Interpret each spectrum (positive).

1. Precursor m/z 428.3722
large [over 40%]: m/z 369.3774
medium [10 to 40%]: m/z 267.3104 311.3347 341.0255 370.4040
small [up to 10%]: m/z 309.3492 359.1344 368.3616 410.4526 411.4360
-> Best ion formula, uncertain: C25H50NO4+. Some main peaks are unassigned, so the spectrum may be mixed. Observed at 26.6 min.

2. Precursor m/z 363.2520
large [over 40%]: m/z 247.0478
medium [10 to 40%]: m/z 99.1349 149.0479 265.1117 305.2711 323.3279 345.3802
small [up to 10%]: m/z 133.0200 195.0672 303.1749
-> Ion formula C22H35O4+; adduct and structure open. This scan alone may not settle the call. Some main peaks are unassigned, so the spectrum may be mixed. Observed at 26.7 min.

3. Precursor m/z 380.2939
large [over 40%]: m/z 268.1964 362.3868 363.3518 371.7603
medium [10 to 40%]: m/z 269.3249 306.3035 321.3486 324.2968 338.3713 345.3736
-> Ion formula C26H38NO+; adduct and structure open. This scan alone may not settle the call. Some main peaks are unassigned, so the spectrum may be mixed. Observed at 27.1 min.

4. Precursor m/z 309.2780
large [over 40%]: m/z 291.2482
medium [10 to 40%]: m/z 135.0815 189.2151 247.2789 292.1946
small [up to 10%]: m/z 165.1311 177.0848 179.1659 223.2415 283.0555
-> Best ion formula, uncertain: C20H37O2+. Some main peaks are unassigned, so the spectrum may be mixed. Observed at 27.3 min.

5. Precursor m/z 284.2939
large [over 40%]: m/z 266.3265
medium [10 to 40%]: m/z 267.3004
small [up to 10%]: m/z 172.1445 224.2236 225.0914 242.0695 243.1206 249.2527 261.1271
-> Best ion formula, uncertain: C18H38NO+. Some main peaks are unassigned, so the spectrum may be mixed. Observed at 27.9 min.

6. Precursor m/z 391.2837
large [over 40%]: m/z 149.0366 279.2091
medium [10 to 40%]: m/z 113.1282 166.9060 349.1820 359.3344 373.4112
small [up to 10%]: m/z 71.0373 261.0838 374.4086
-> Best ion formula, uncertain: C24H39O4+. Some main peaks are unassigned, so the spectrum may be mixed. Observed at 28.0 min.

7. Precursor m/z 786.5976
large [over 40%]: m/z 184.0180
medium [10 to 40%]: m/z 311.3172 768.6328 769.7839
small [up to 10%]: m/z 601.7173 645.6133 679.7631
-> Best ion formula, uncertain: C44H85NO8P+. Some main peaks are unassigned, so the spectrum may be mixed. Observed at 28.1 min.

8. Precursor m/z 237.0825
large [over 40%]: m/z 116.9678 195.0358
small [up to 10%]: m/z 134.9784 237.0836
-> Probably not a sample metabolite as such: calcium adduct ion, CaC8H21O3S+. Observed at 28.3 min.

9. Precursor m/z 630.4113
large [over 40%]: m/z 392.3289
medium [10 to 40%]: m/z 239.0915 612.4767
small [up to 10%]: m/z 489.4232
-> Best ion formula, uncertain: C33H61NO8P+. Observed at 28.5 min.
Fragment ions: 239.0915 = C12H15O5+; 392.3289 = C21H47NO3P+
Chance of each structure for C33H60NO8P [M+H]+: 0.18 CCCCCC=CCC=CCC=CCCCCCCCCC(=O)OCC(O)COP(=O)(O)OCCNC(=O)CCCCC; 0.82 something else

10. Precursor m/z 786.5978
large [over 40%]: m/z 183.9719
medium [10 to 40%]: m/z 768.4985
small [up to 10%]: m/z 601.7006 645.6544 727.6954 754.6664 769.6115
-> Best ion formula, uncertain: C44H85NO8P+. Some main peaks are unassigned, so the spectrum may be mixed. Observed at 29.1 min.

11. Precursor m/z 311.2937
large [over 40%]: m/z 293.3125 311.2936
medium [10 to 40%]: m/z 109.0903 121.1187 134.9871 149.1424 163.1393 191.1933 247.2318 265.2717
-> Best ion formula, uncertain: C20H39O2+. Some main peaks are unassigned, so the spectrum may be mixed. Observed at 29.3 min.

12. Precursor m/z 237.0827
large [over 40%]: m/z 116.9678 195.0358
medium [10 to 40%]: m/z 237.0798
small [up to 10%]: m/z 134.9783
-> Probably not a sample metabolite as such: calcium adduct ion, CaC8H21O3S+. Observed at 29.6 min.

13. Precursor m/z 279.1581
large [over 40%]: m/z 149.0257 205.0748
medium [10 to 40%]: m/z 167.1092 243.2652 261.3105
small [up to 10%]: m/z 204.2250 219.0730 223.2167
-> Ion formula C16H23O4+; adduct and structure open. This scan alone may not settle the call. Some main peaks are unassigned, so the spectrum may be mixed. Observed at 29.6 min.

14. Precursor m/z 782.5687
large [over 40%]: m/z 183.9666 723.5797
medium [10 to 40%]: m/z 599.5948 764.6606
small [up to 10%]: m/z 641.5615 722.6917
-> Best ion formula, uncertain: C44H81NO8P+. This scan alone may not settle the call. Some main peaks are unassigned, so the spectrum may be mixed. Observed at 29.7 min.

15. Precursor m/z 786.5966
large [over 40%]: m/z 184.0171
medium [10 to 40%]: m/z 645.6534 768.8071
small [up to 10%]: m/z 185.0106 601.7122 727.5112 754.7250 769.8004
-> Best ion formula, uncertain: C44H85NO8P+. Observed at 30.2 min.

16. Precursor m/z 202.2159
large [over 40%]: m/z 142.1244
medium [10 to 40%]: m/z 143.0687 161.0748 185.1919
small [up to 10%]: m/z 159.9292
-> Ion formula C12H28NO+; adduct and structure open. Some main peaks are unassigned, so the spectrum may be mixed. Observed at 30.3 min.

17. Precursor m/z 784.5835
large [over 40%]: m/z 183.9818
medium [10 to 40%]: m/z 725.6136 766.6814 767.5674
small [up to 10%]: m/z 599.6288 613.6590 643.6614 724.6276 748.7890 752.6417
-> Best ion formula, uncertain: C44H83NO8P+. This scan alone may not settle the call. Some main peaks are unassigned, so the spectrum may be mixed. Observed at 30.5 min.

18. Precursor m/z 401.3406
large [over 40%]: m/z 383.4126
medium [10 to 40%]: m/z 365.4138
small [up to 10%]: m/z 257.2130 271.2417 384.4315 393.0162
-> Best ion formula, uncertain: C27H45O2+. This scan alone may not settle the call. Some main peaks are unassigned, so the spectrum may be mixed. Observed at 30.8 min.

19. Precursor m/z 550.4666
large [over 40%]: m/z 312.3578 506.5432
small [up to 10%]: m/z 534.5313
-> Best ion formula, uncertain: C30H64NO7+. This scan alone may not settle the call. Observed at 30.9 min.

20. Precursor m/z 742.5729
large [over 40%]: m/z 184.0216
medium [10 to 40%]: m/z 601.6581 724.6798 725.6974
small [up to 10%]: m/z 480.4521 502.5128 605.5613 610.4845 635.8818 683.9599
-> Best ion formula, uncertain: C42H81NO7P+. Some main peaks are unassigned, so the spectrum may be mixed. Observed at 31.3 min.

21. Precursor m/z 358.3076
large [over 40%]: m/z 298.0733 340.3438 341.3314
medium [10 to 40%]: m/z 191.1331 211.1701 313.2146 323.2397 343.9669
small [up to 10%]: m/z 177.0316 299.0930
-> Best ion formula, uncertain: C22H41NNaO+. Another ion of the same compound would help confirm this. Some main peaks are unassigned, so the spectrum may be mixed. Observed at 31.6 min.

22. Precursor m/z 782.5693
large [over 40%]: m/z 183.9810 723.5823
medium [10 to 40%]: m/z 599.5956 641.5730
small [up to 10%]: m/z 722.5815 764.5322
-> Best ion formula, uncertain: C44H81NO8P+. Observed at 31.8 min.

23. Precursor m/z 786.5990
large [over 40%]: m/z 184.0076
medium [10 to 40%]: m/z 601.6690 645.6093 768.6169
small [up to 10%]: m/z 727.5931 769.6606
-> Best ion formula, uncertain: C44H85NO8P+. Observed at 32.2 min.

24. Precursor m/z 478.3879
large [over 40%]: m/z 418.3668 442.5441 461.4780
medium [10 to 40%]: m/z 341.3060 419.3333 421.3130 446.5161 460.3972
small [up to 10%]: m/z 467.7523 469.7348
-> Best ion formula, uncertain: C29H52NO4+. Some main peaks are unassigned, so the spectrum may be mixed. Observed at 32.4 min.

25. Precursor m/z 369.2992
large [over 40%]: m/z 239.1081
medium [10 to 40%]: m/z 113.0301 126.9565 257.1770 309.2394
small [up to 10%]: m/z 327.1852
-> Ion formula C22H41O4+; adduct and structure open. This scan alone may not settle the call. Some main peaks are unassigned, so the spectrum may be mixed. Observed at 32.4 min.

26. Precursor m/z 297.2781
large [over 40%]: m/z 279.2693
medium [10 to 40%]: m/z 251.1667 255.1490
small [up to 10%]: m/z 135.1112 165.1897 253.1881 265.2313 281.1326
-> Ion C19H37O2+, likely [M+H]+ of C19H36O2; structure open. Observed at 32.6 min.
Fragment ions: 279.2693 = C19H35O+ (loss of H2O)

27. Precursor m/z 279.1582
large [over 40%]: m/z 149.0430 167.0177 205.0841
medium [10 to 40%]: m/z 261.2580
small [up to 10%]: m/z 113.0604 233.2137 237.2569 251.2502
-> Best ion formula, uncertain: C16H23O4+. Some main peaks are unassigned, so the spectrum may be mixed. Observed at 32.7 min.

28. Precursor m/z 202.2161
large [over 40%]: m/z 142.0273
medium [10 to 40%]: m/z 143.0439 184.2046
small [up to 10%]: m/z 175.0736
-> Best ion formula, uncertain: C12H28NO+. Some main peaks are unassigned, so the spectrum may be mixed. Observed at 32.7 min.

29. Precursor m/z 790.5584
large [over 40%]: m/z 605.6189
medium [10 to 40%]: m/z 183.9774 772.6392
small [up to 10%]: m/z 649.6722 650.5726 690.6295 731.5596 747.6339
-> Best ion formula, uncertain: C42H81NO10P+. Class: Glycerophospholipids. Observed at 32.7 min.
Fragment ions: 605.6189 = C41H81O2+; 650.5726 = C40H76NO5+; 731.5596 = C41H80O8P+ (loss of CHNO2)

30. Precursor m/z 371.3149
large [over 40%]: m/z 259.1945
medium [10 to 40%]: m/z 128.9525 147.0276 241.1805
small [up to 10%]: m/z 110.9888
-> Ion formula C22H43O4+; adduct and structure open. This scan alone may not settle the call. Some main peaks are unassigned, so the spectrum may be mixed. Observed at 33.0 min.

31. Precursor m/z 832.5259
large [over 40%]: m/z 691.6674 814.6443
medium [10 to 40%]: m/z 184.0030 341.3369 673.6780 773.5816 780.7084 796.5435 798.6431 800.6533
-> Best ion formula, uncertain: C43H79NO12P+. This scan alone may not settle the call. Some main peaks are unassigned, so the spectrum may be mixed. Observed at 33.2 min.

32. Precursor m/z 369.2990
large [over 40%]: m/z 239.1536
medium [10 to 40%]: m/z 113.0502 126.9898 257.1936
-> Ion formula C22H41O4+; adduct and structure open. This scan alone may not settle the call. Some main peaks are unassigned, so the spectrum may be mixed. Observed at 33.4 min.

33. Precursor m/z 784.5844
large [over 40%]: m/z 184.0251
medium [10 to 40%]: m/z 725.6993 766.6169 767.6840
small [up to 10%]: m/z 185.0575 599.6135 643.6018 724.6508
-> Best ion formula, uncertain: C44H83NO8P+. Observed at 33.6 min.

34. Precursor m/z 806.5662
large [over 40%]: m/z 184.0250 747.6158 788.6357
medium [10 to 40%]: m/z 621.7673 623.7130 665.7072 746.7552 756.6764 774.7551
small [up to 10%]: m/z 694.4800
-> Best ion formula, uncertain: C46H81NO8P+. Some main peaks are unassigned, so the spectrum may be mixed. Observed at 33.8 min.

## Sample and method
Organism: Papio anubis
MS platform: LTQ Orbitrap Velos (Thermo Scientific)
Material: fetal cardiac tissue
Title: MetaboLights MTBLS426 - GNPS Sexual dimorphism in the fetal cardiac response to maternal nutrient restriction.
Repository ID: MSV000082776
